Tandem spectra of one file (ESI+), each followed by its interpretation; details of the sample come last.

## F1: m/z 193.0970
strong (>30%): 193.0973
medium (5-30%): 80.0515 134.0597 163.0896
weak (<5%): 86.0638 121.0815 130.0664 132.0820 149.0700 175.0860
[M+H]+ of C10H12N2O2; best candidate, uncertain: 3-Hydroxycotinine, CN1C(=O)C(O)CC1c1cccnc1. Retention time: 0.4 min.

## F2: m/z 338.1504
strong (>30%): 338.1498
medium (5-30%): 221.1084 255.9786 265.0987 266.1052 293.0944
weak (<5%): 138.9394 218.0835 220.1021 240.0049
Neutral losses: C2H7N to 293.0944. Candidate ion formulas, none certain: C16H21FN3O4+, score 0.90. The first would be C16H20FN3O4 as [M+H]+. If C16H21FN3O4+: peaks explained: 293.0944 C14H14FN2O4+, 265.0987 C13H14FN2O3+, 218.0835 C9H13FNO4+. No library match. Retention time: 0.4 min.

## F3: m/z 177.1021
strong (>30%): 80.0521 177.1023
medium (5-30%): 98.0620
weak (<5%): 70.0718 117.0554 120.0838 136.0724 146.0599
Ion formula probably C10H13N2O+. This spectrum alone may not be enough to confirm it. Retention time: 0.4 min.

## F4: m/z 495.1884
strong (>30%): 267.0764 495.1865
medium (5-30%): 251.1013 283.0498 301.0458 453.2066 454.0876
Candidate ion formulas, none certain: C22H28FN4O8+, score 0.10. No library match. Retention time: 0.5 min.

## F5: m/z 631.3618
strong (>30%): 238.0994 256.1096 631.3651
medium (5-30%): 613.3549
Candidate ion formulas, none certain: C39H51O7+, score 0.75. The first would be C39H50O7 as [M+H]+. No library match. Retention time: 0.6 min.

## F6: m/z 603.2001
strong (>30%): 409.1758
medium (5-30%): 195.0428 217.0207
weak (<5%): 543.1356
Candidate ion formulas, none certain: C23H36N2NaO15+, score 0.12. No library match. Retention time: 0.8 min.

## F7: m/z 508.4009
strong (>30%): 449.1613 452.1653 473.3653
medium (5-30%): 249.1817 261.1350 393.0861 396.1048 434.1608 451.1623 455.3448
Neutral losses: H2O + NH3 to 473.3653. Formula: undetermined. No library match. Retention time: 0.9 min.

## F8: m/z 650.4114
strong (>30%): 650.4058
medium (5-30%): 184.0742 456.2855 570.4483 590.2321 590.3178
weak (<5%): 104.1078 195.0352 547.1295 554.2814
Neutral losses: HPO3 to 570.4483. By mass alone: 104.1078 C5H14NO+. Formula: undetermined. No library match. Retention time: 1.2 min.

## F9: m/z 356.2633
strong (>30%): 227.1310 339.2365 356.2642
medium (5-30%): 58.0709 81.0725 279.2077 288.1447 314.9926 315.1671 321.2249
Neutral losses: NH3 to 339.2365. Formula: undetermined. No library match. Retention time: 1.3 min.

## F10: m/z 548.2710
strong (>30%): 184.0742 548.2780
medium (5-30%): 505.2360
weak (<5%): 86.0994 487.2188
Ion formula probably C27H44NNaO7P+. Likely class: Glycerophospholipids. Another ion of the same compound would help confirm this. Retention time: 1.4 min.
Peak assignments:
548.2780 C27H44NNaO7P+ precursor
505.2360 C25H39NaO7P+ (loss of C2H5N)

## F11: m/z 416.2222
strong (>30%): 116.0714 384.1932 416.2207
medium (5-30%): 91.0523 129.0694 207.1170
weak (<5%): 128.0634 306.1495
By mass alone: 129.0694 C10H9+, 116.0714 C5H10NO2+. Formula: undetermined. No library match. Retention time: 2.0 min.

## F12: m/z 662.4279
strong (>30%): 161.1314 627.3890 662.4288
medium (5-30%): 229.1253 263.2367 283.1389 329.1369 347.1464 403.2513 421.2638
Ion formula probably C37H60NO9+. Retention time: 3.2 min.

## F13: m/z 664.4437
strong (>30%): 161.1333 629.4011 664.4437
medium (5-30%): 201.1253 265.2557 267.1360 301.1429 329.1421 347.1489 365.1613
Ion formula probably C37H62NO9+. Retention time: 3.7 min.

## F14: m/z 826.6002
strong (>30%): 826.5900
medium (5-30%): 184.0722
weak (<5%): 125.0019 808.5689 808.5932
Ion formula probably C46H85NO9P+. This scan alone may not settle the call. Retention time: 4.3 min.

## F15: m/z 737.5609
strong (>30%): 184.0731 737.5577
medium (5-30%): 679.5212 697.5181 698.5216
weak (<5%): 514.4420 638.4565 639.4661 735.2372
Probably SM 37:5;O2, C42H77N2O6P, as [M+H]+. Retention time: 5.1 min.
Peak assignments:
737.5577 C42H78N2O6P+ precursor
679.5212 C39H72N2O5P+ (loss of C3H6O)
639.4661 C39H64N2O3P+ (loss of C3H14O3)
638.4565 C36H65NO6P+ (loss of C6H13N)
184.0731 C5H15NO4P+

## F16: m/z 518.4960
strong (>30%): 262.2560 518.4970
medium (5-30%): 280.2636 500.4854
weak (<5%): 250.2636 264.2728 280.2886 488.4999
The ion is C34H64NO2+. This scan alone may not settle the call. Retention time: 5.3 min.

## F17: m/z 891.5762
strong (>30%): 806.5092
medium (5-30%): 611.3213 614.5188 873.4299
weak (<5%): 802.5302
A weak lead: PI 37:4, C46H81O13P, [M+NH4]+. The selected precursor is its M+1 isotope peak. Retention time: 5.6 min.

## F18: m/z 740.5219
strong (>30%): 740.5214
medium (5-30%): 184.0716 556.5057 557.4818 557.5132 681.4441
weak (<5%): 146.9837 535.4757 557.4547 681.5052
Ion formula probably C41H75NO8P+. Retention time: 5.7 min.
Peak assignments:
740.5214 C41H75NO8P+ precursor
557.5132 C34H69O5+ (loss of C7H6NO3P)
557.4547 C36H61O4+ (loss of C5H14NO4P)
146.9837 C4H4O4P+

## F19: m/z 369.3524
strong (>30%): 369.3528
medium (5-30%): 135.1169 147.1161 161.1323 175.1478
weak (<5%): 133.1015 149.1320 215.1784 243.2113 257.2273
The ion is C27H45+. Retention time: 5.9 min.
Peak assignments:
369.3528 C27H45+ precursor
257.2273 C19H29+ (loss of C8H16)
243.2113 C18H27+ (loss of C9H18)
175.1478 C13H19+ (loss of C14H26)
161.1323 C12H17+
149.1320 C11H17+
135.1169 C10H15+
133.1015 C10H13+

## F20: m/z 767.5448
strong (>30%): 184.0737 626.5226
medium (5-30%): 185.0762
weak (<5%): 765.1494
The ion is C43H77NO8P+. The selected precursor is its M+1 isotope peak. Retention time: 6.5 min.

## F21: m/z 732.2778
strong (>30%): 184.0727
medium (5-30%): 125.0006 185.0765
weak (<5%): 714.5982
Candidate ion formulas, none certain: C33H47N3NaO12S+, score 0.10. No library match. Retention time: 6.5 min.

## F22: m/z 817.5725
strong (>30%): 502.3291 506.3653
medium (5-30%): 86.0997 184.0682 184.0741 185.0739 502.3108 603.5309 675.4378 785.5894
Ion formula probably C48H82O8P+. Another ion of the same compound would help confirm this. Retention time: 6.9 min.

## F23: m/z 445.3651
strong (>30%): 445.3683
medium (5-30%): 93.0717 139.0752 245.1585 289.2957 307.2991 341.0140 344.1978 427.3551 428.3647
Neutral losses: H2O to 427.3551. Formula: undetermined. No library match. Retention time: 7.8 min.

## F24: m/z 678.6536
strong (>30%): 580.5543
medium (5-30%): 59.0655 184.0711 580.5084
Likely inorganic or metal-containing ion. Retention time: 8.2 min.

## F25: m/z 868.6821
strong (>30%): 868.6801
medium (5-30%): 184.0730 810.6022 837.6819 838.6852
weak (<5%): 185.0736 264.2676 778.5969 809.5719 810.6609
Ion formula probably C48H96NNaO8P+. Retention time: 8.2 min.
Peak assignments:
868.6801 C48H96NNaO8P+ precursor
810.6022 C44H86NNaO8P+ (loss of C4H10)
264.2676 C16H35NNa+

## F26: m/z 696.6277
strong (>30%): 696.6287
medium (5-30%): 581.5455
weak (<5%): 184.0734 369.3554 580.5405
The ion is C44H83NNaO3+. Another ion of the same compound would help confirm this. Retention time: 8.6 min.

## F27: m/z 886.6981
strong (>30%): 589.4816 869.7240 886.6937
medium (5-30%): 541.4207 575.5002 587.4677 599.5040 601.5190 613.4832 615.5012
Ion formula probably C57H92NO6+. Retention time: 9.2 min.
Peak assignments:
886.6937 C57H92NO6+ precursor
615.5012 C39H67O5+
613.4832 C39H65O5+
601.5190 C39H69O4+
599.5040 C39H67O4+
589.4816 C37H65O5+
587.4677 C37H63O5+

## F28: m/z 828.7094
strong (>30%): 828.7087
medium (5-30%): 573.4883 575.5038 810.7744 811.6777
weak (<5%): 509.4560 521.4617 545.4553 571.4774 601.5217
Ion formula probably C52H94NO6+. Retention time: 9.7 min.
Peak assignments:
828.7087 C52H94NO6+ precursor
601.5217 C39H69O4+
575.5038 C37H67O4+
573.4883 C37H65O4+
545.4553 C35H61O4+
521.4617 C36H59NO+•
509.4560 C32H61O4+

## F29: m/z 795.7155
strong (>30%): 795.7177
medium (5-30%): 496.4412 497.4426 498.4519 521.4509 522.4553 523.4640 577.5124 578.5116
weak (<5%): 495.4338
Formula: undetermined. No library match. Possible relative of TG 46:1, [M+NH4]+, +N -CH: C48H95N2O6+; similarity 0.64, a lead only. Retention time: 9.9 min.

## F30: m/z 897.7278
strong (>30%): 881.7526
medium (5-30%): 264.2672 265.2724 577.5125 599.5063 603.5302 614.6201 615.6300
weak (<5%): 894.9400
Ion formula probably C55H102KO6+. Another ion of the same compound would help confirm this. Retention time: 10.7 min.

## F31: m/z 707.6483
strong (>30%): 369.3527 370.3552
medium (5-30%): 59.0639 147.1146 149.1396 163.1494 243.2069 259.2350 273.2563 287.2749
By mass alone: 163.1494 C12H19+, 149.1396 C5H17N4O+. Formula: undetermined. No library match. Retention time: 10.7 min.

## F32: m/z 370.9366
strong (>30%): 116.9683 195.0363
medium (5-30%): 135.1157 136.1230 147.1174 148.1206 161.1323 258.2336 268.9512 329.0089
By mass alone: 161.1323 C12H17+, 147.1174 C11H15+. Formula: undetermined. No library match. Retention time: 10.8 min.

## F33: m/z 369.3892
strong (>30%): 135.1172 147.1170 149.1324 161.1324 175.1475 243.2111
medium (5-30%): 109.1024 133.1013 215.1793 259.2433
By mass alone: 161.1324 C12H17+, 149.1324 C11H17+, 147.1170 C11H15+, 135.1172 C10H15+, 133.1013 C10H13+. Formula: undetermined. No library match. Retention time: 10.8 min.

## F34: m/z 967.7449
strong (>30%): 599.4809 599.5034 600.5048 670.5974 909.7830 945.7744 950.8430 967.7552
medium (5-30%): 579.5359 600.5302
Ion formula probably C55H104N2O9P+. Retention time: 10.9 min.
Peak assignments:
967.7552 C55H104N2O9P+ precursor
670.5974 C40H80NO6+

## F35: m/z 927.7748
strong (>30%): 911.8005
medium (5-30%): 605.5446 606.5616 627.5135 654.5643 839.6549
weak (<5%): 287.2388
The ion is C57H108KO6+. Another ion of the same compound would help confirm this. Retention time: 11.1 min.

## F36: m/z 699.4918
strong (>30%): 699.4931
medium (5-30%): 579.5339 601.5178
Ion C37H73NaO8P+, likely [M+Na]+ of C37H73O8P; structure open. This scan alone may not settle the call. Retention time: 11.2 min.
Peak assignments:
699.4931 C37H73NaO8P+ precursor
601.5178 C37H70NaO4+ (loss of H3PO4)
579.5339 C35H72NaO4+ (loss of C2HO4P)

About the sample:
Source given for the study: Homo sapiens/Rattus norvegicus
Sample metadata: method: QTOF positive mode
Project: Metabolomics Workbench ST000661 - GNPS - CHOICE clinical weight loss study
